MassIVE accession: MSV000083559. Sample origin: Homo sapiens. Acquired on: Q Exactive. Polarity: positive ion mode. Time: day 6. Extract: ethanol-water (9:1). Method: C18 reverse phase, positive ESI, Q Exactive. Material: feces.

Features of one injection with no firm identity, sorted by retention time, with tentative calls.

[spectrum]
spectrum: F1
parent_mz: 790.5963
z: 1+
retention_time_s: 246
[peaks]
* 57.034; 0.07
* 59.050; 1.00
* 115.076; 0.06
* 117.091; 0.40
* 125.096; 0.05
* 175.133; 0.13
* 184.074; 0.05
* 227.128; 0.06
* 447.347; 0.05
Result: Small ions: 59.050 C3H7O+, 57.034 C3H5O+.

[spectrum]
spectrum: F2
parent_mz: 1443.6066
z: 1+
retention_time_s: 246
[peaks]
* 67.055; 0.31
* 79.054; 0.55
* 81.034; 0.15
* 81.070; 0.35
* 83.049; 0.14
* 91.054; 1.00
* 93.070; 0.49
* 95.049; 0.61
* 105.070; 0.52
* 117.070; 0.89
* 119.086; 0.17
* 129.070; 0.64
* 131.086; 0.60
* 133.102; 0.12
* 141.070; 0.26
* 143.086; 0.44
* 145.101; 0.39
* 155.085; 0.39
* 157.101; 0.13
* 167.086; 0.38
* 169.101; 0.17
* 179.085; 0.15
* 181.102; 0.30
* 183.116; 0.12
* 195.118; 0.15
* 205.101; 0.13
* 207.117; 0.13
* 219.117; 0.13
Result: Small ions: 169.101 C13H13+, 157.101 C12H13+, 155.085 C12H11+, 145.101 C11H13+, 143.086 C11H11+, 141.070 C11H9+, 133.102 C10H13+, 131.086 C10H11+, 129.070 C10H9+, 119.086 C9H11+, 117.070 C9H9+, 105.070 C8H9+, 93.070 C7H9+, 91.054 C7H7+, 81.070 C6H9+, 81.034 C5H5O+, 79.054 C6H7+, 67.055 C5H7+. Commonly read as 91.054 (benzyl or tropylium), though other structures fit.

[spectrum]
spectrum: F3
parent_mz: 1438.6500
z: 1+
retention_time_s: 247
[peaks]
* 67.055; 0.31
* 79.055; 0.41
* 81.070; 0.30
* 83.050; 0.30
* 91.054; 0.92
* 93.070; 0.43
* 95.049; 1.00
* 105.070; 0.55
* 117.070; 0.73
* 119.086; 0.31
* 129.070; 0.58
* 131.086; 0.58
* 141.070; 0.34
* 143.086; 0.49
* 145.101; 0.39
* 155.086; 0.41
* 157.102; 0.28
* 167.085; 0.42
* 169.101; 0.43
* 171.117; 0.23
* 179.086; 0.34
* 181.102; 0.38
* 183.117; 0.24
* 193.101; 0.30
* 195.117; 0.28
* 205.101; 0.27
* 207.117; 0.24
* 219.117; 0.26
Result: Small ions: 171.117 C13H15+, 169.101 C13H13+, 157.102 C12H13+, 155.086 C12H11+, 145.101 C11H13+, 143.086 C11H11+, 141.070 C11H9+, 131.086 C10H11+, 129.070 C10H9+, 119.086 C9H11+, 117.070 C9H9+, 105.070 C8H9+, 93.070 C7H9+, 91.054 C7H7+, 83.050 C5H7O+, 81.070 C6H9+, 79.055 C6H7+, 67.055 C5H7+. Commonly read as 91.054 (benzyl or tropylium), though other structures fit.

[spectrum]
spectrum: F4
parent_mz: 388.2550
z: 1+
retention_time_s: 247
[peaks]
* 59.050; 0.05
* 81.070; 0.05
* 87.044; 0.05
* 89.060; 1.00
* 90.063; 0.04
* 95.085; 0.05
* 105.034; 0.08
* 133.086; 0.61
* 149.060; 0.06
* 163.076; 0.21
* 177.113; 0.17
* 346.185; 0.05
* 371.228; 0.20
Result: Likely Octaethylene glycol, OCCOCCOCCOCCOCCOCCOCCOCCO or a close isomer (C16H34O9, [M+NH4]+). Class: Organooxygen compounds. Estimated probability 0.86.
Annotated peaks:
- m/z 371.228 C16H35O9+ loss of NH3
- m/z 177.113 C8H17O4+
- m/z 163.076 C10H11O2+
- m/z 149.060 C9H9O2+
- m/z 133.086 C6H13O3+
- m/z 105.034 C7H5O+
- m/z 95.085 C7H11+
- m/z 89.060 C4H9O2+
- m/z 87.044 C4H7O2+
- m/z 81.070 C6H9+
- m/z 59.050 C3H7O+
Ranked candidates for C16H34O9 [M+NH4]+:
- Octaethylene glycol, OCCOCCOCCOCCOCCOCCOCCOCCO, p=0.49
- other, p=0.51

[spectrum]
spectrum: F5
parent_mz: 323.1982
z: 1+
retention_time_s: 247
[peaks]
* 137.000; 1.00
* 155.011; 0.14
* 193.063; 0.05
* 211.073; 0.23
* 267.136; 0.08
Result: [M+H]+ of C15H31O5P, probably butyl 3-dibutoxyphosphorylpropanoate, CCCCOC(=O)CCP(=O)(OCCCC)OCCCC. Class: Organic phosphonic acids and derivatives. Estimated probability 0.73.
Annotated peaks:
- m/z 267.136 C11H24O5P+ loss of C4H8
- m/z 211.073 C7H16O5P+ loss of C8H16
- m/z 193.063 C7H14O4P+ loss of C8H18O
- m/z 155.011 C3H8O5P+ loss of C12H24
- m/z 137.000 C3H6O4P+ loss of C12H26O
Ranked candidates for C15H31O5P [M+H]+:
- butyl 3-dibutoxyphosphorylpropanoate, CCCCOC(=O)CCP(=O)(OCCCC)OCCCC, p=0.73
- other, p=0.27

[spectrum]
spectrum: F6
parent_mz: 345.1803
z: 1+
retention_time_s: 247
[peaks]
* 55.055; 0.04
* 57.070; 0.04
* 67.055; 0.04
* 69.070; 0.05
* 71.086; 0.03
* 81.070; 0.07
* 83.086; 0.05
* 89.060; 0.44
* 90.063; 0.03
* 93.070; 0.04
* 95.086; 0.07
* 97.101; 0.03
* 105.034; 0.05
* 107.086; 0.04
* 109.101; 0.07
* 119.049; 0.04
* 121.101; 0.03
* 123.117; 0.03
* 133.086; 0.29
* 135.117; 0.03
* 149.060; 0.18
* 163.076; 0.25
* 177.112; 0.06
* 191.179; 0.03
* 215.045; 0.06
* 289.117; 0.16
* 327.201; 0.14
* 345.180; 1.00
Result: [M+Na]+ of C15H31O5P; best candidate, uncertain: butyl 3-dibutoxyphosphorylpropanoate, CCCCOC(=O)CCP(=O)(OCCCC)OCCCC. Class: Organic phosphonic acids and derivatives. This ion alone may not settle the call. Estimated probability 0.68.
Annotated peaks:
- m/z 345.180 C15H31NaO5P+ precursor
- m/z 289.117 C11H23NaO5P+ loss of C4H8
- m/z 215.045 C7H13NaO4P+ loss of C8H18O
- m/z 191.179 C14H23+ loss of CH8NaO5P
- m/z 163.076 C10H11O2+ loss of C5H20NaO3P
- m/z 149.060 C9H9O2+ loss of C6H22NaO3P
- m/z 135.117 C10H15+
- m/z 123.117 C9H15+
- m/z 121.101 C9H13+
- m/z 119.049 C8H7O+
- m/z 109.101 C8H13+
- m/z 107.086 C8H11+
- m/z 105.034 C7H5O+
- m/z 97.101 C7H13+
- m/z 95.086 C7H11+
- m/z 93.070 C7H9+
- m/z 89.060 C4H9O2+
- m/z 83.086 C6H11+
- m/z 81.070 C6H9+
- m/z 71.086 C5H11+
- m/z 69.070 C5H9+
- m/z 67.055 C5H7+
- m/z 57.070 C4H9+
- m/z 55.055 C4H7+

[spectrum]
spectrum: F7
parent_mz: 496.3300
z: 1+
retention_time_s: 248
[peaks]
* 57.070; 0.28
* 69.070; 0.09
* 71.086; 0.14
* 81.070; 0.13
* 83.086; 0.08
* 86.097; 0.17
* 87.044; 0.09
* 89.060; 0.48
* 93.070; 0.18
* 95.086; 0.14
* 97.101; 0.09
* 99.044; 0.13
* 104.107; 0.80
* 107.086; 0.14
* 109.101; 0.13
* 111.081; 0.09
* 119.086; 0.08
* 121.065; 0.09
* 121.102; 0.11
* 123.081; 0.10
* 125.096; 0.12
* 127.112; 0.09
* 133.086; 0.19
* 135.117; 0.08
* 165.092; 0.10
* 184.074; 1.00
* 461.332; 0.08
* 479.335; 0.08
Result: Candidate ion formulas, none certain: C24H50NO7S+ 0.15. Small ions: 135.117 C10H15+, 121.102 C9H13+, 119.086 C9H11+, 109.101 C8H13+, 107.086 C8H11+, 104.107 C5H14NO+, 97.101 C7H13+, 95.086 C7H11+, 93.070 C7H9+, 89.060 C4H9O2+, 87.044 C4H7O2+, 86.097 C5H12N+, 83.086 C6H11+, 81.070 C6H9+, 71.086 C5H11+, 69.070 C5H9+, 57.070 C4H9+. Commonly read as 104.107 (choline), 89.060 (polyethylene glycol unit), though other structures fit.

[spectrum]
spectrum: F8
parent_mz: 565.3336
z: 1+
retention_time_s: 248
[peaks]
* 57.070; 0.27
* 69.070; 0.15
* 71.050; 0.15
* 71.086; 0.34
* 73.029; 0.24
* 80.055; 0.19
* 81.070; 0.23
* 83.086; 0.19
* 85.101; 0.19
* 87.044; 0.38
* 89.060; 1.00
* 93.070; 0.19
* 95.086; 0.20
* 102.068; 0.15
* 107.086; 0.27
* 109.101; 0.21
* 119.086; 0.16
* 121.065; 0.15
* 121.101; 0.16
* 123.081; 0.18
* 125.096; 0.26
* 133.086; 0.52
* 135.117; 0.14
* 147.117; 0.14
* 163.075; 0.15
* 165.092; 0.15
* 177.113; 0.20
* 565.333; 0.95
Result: C29H50NaO9+; most likely C29H50O9 as [M+Na]+. No structure assigned. This ion alone may not settle the call. Estimated probability 0.71.
Annotated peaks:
- m/z 565.333 C29H50NaO9+ precursor
- m/z 177.113 C8H17O4+
- m/z 165.092 C10H13O2+
- m/z 163.075 C10H11O2+
- m/z 147.117 C11H15+
- m/z 135.117 C10H15+
- m/z 133.086 C6H13O3+
- m/z 125.096 C8H13O+
- m/z 123.081 C8H11O+
- m/z 121.101 C9H13+
- m/z 121.065 C8H9O+
- m/z 119.086 C9H11+
- m/z 109.101 C8H13+
- m/z 107.086 C8H11+
- m/z 95.086 C7H11+
- m/z 93.070 C7H9+
- m/z 89.060 C4H9O2+
- m/z 87.044 C4H7O2+
- m/z 85.101 C6H13+
- m/z 83.086 C6H11+
- m/z 81.070 C6H9+
- m/z 73.029 C3H5O2+
- m/z 71.086 C5H11+
- m/z 71.050 C4H7O+
- m/z 69.070 C5H9+
- m/z 57.070 C4H9+
